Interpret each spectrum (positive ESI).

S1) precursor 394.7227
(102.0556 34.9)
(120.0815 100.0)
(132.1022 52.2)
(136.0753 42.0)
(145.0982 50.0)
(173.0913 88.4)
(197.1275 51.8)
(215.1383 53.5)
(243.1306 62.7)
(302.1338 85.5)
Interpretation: Low-mass fragments fit 132.1022 C6H14NO2+, 120.0815 C8H10N+, 102.0556 C4H8NO2+. No formula scored well. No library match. Eluted at 257 s.

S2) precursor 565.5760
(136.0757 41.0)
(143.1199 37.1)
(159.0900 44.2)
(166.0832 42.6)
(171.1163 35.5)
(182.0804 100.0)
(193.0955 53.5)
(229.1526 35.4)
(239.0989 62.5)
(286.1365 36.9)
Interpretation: Low-mass fragments fit 171.1163 C13H15+, 136.0757 C8H10NO+. No formula scored well. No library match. Eluted at 261 s.

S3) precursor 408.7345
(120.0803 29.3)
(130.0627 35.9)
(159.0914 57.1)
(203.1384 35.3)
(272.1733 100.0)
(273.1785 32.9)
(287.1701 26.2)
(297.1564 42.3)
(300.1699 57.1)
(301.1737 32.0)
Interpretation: Low-mass fragments fit 120.0803 C8H10N+. No formula scored well. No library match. Eluted at 261 s.

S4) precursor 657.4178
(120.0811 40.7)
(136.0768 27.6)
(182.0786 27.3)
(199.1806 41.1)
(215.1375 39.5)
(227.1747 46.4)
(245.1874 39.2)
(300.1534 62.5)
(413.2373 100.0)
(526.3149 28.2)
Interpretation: Ion C31H57N6O9+, likely [M+H]+ of C31H56N6O9; structure open. Eluted at 266 s.
Fragment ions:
  120.0811 C8H10N+
  199.1806 C11H23N2O+
  215.1375 C10H19N2O3+
  227.1747 C12H23N2O2+
  300.1534 C13H22N3O5+
  413.2373 C19H33N4O6+

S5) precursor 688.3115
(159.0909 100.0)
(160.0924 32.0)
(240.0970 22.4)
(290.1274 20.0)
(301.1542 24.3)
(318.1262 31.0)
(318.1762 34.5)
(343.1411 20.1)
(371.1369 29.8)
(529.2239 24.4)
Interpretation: Low-mass fragments fit 159.0909 C10H11N2+. No formula scored well. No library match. Eluted at 270 s.

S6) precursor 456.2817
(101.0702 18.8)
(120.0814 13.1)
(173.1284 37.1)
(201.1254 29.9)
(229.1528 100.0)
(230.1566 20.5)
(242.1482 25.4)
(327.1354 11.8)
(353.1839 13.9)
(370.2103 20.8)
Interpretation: Low-mass fragments fit 120.0814 C8H10N+, 101.0702 C4H9N2O+. No formula scored well. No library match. Eluted at 271 s.

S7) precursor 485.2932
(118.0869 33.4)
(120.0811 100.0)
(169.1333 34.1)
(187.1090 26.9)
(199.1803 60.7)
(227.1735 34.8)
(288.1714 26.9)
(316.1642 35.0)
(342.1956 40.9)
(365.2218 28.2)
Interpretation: Low-mass fragments fit 120.0811 C8H10N+, 118.0869 C5H12NO2+. No formula scored well. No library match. Eluted at 273 s.

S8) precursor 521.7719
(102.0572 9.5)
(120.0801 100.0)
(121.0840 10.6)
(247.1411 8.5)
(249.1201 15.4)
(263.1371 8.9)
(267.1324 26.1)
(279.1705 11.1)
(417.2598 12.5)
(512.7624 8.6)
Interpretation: Low-mass fragments fit 120.0801 C8H10N+. No formula scored well. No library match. Eluted at 278 s.

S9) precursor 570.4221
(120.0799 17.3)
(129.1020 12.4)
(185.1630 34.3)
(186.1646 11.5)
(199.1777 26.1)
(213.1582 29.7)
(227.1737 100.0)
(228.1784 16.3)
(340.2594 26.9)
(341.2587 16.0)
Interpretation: Ion C29H56N5O6+, likely [M+H]+ of C29H55N5O6; structure open. This scan alone may not settle the call. Eluted at 279 s.
Fragment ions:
  120.0799 C8H10N+
  129.1020 C6H13N2O+
  213.1582 C11H21N2O2+
  227.1737 C12H23N2O2+
  340.2594 C18H34N3O3+

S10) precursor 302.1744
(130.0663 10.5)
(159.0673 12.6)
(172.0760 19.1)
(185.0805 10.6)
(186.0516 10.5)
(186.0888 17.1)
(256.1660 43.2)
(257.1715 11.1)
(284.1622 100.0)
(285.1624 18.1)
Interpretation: Ion C18H24NO3+, likely [M+H]+ of C18H23NO3; structure open. Eluted at 284 s.
Fragment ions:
  159.0673 C10H9NO+•
  172.0760 C11H10NO+
  284.1622 C18H22NO2+ (loss of H2O)

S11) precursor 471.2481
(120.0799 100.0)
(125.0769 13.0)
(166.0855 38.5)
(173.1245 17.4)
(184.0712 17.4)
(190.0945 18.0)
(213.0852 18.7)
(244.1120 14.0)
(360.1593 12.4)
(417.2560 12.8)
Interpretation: Low-mass fragments fit 120.0799 C8H10N+. No formula scored well. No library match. Eluted at 284 s.

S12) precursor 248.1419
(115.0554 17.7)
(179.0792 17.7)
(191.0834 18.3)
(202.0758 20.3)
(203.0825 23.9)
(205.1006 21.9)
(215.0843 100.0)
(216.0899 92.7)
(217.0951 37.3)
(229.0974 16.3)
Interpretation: Ion formula C18H18N+; adduct and structure open. Much of the strong signal is not assigned to this ion. Eluted at 288 s.

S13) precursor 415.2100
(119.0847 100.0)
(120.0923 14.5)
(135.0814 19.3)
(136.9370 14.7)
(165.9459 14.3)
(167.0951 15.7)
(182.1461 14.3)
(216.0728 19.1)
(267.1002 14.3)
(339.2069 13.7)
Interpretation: Low-mass fragments fit 119.0847 C9H11+. No formula scored well. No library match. Eluted at 298 s.

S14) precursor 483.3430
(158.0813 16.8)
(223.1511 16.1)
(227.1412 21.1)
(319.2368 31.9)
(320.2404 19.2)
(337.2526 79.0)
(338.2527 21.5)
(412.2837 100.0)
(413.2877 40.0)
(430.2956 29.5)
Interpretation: [M+NH4]+ of C26H43NO6; probably glycocholic acid, CC(CCC(=O)NCC(=O)O)C1CCC2C3C(O)CC4CC(O)CCC4(C)C3CC(O)C12C or a near isomer. This scan alone may not settle the call. Eluted at 305 s.
Structure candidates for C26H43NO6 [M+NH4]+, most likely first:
  glycocholic acid, CC(CCC(=O)NCC(=O)O)C1CCC2C3C(O)CC4CC(O)CCC4(C)C3CC(O)C12C, p=0.18
  CC(CCC(=O)NCC(=O)O)C1CCC2C3CC(O)C4CC(O)CCC4(C)C3CC(O)C12C, p=0.12
  CC(CCC(=O)NCC(=O)O)C1CCC2C3CC(O)C4C(O)CCCC4(C)C3CC(O)C12C, p=0.07
  CC(CCC(=O)O)C1CCC2C3C(O)CC4CC(OC(=O)CN)CCC4(C)C3CC(O)C12C, p=0.04
  CC(CCC(=O)NCOC=O)C1CCC2C3C(O)CC4CC(O)CCC4(C)C3CC(O)C12C, p=0.03
  none of these, p=0.56
Fragment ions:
  158.0813 C7H12NO3+
  227.1412 C16H19O+
  319.2368 C19H31N2O2+
  320.2404 C16H34NO5+
  337.2526 C24H33O+
  338.2527 C16H36NO6+
  412.2837 C26H38NO3+ (loss of H9NO3)
  430.2956 C26H40NO4+ (loss of 2 H2O + NH3)

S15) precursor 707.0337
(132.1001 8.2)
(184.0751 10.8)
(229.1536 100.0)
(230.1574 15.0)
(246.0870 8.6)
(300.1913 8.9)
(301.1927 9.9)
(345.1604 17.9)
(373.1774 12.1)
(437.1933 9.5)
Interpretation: No formula scored well. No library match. Eluted at 308 s.

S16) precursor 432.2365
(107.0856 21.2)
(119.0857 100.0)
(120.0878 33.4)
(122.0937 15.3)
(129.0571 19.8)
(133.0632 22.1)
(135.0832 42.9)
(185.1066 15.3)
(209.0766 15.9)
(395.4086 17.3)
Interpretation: Tentative composition C24H34NO6+. Eluted at 331 s.

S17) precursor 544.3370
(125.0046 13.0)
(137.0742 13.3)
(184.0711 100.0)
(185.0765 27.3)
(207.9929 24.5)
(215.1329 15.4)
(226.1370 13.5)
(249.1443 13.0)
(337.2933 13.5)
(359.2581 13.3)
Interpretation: Tentative composition C28H51NO7P+. This scan alone may not settle the call. Eluted at 336 s.

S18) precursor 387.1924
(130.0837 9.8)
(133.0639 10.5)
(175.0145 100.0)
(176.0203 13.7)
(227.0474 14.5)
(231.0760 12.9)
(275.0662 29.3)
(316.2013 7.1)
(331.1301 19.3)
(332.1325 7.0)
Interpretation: Precursor loses C4H8 to 331.1301. No formula scored well. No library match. Eluted at 352 s.

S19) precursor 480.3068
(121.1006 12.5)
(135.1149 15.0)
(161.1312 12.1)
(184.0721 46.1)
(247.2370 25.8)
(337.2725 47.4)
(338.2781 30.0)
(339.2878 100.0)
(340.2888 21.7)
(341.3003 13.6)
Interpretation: Tentative composition C23H47NO7P+. Eluted at 354 s.
Fragment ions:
  121.1006 C9H13+
  161.1312 C12H17+
  337.2725 C21H37O3+
  338.2781 C17H41NO3P+
  339.2878 C21H39O3+

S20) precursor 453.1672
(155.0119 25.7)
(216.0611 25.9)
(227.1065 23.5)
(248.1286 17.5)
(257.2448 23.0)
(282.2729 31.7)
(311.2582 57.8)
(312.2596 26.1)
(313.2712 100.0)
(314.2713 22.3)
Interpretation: No formula scored well. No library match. Eluted at 354 s.

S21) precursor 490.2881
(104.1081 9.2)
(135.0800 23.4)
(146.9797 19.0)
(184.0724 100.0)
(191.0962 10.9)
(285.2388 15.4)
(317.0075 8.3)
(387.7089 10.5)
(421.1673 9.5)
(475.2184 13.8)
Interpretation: Tentative composition C22H46NNaO7P+. Eluted at 361 s.
Fragment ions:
  135.0800 C9H11O+

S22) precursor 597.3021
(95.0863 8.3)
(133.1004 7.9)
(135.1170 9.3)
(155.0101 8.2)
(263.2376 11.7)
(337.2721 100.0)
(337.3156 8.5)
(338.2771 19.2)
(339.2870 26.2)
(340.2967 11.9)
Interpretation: A weak lead: LPI 18:2, C27H49O12P, [M+H]+. Eluted at 363 s.
Fragment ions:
  95.0863 C7H11+
  133.1004 C10H13+
  135.1170 C10H15+
  155.0101 C3H8O5P+
  263.2376 C18H31O+
  337.2721 C21H37O3+
  339.2870 C21H39O3+

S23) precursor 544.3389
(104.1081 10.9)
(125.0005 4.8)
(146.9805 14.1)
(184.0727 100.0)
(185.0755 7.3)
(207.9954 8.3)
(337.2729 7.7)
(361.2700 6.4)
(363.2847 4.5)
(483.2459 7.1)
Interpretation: A weak lead: LPC 20:4, C28H50NO7P, [M+H]+. Eluted at 371 s.
Fragment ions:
  125.0005 C2H6O4P+
  337.2729 C21H37O3+
  361.2700 C23H37O3+

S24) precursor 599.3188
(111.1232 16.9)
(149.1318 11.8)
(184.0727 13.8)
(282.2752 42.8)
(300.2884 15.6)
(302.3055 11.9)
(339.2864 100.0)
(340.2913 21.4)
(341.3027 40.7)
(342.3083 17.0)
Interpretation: A weak lead: LPI 18:1, C27H51O12P, [M+H]+. This scan alone may not settle the call. Eluted at 381 s.
Fragment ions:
  149.1318 C11H17+
  339.2864 C21H39O3+
  341.3027 C21H41O3+

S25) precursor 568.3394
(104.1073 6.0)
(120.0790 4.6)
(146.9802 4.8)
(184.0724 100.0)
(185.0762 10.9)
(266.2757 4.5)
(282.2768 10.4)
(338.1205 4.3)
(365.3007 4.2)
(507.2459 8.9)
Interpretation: A weak lead: LPC 22:6, C30H50NO7P, [M+H]+. Eluted at 384 s.
Fragment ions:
  104.1073 C5H14NO+
  282.2768 C18H36NO+

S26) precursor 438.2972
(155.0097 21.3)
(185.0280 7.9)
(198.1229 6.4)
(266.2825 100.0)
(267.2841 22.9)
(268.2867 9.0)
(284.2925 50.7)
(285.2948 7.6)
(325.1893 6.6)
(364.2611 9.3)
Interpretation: A weak lead: LPE O-16:1, C21H44NO6P, [M+H]+. Eluted at 389 s.
Fragment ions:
  155.0097 C3H8O5P+
  266.2825 C18H36N+
  284.2925 C18H38NO+
  325.1893 C18H30O3P+
  364.2611 C18H39NO4P+ (loss of C3H6O2)

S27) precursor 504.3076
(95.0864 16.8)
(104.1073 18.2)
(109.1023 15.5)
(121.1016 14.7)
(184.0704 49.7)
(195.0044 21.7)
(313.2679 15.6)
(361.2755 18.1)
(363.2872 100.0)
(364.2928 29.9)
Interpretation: Tentative composition C25H47NO7P+. This scan alone may not settle the call. Eluted at 389 s.
Fragment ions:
  104.1073 C5H14NO+
  121.1016 C9H13+
  195.0044 C5H8O6P+
  363.2872 C23H39O3+

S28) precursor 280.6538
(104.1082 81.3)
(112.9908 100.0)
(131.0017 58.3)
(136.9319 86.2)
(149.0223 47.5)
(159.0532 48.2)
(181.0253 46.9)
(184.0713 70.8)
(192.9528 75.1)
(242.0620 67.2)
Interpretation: Reads as inorganic or metal-containing ion. This scan alone may not settle the call. Eluted at 391 s.

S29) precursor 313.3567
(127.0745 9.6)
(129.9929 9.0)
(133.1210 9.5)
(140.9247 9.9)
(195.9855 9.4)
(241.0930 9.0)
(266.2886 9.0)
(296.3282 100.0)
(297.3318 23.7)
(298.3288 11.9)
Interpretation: Tentative composition C20H45N2+. Eluted at 394 s.
Fragment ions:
  296.3282 C20H42N+ (loss of NH3)

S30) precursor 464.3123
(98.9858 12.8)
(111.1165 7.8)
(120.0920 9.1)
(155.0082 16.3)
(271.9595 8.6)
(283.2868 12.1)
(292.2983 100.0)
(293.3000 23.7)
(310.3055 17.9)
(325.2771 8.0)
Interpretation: A weak lead: LPE O-18:2, C23H46NO6P, [M+H]+. Eluted at 395 s.
Fragment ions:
  111.1165 C8H15+
  292.2983 C20H38N+

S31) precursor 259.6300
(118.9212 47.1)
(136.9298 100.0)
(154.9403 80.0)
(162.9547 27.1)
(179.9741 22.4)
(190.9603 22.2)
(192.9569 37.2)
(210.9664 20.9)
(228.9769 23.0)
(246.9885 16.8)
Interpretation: No formula scored well. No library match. Eluted at 396 s.

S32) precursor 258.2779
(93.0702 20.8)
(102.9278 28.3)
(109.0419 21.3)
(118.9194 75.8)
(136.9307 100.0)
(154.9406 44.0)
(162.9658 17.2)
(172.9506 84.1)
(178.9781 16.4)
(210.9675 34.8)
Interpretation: Tentative composition C16H36NO+. Much of the strong signal is not assigned to this ion. Eluted at 396 s.

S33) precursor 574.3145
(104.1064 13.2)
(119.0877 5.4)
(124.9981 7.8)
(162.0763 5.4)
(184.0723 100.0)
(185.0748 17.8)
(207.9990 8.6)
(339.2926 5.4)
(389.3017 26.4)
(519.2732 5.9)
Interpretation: A weak lead: LPS 22:4, C28H48NO9P, [M+H]+. This spectrum alone may not be enough to confirm it. Eluted at 397 s.
Fragment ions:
  104.1064 C5H14NO+
  162.0763 C6H12NO4+
  207.9990 C5H7NO6P+
  389.3017 C25H41O3+

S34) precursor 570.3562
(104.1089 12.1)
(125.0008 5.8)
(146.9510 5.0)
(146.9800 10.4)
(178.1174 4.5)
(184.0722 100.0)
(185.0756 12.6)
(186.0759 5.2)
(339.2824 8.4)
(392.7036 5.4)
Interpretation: Tentative composition C30H53NO7P+. This scan alone may not settle the call. Eluted at 400 s.

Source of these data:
Organism: Homo sapiens
Instrument: maXis
This injection: treatment: uncultured sputum; material: cystic fibrosis sputum; clinical group: cystic fibrosis
Study: WinCF pH Experiment Dec 2015
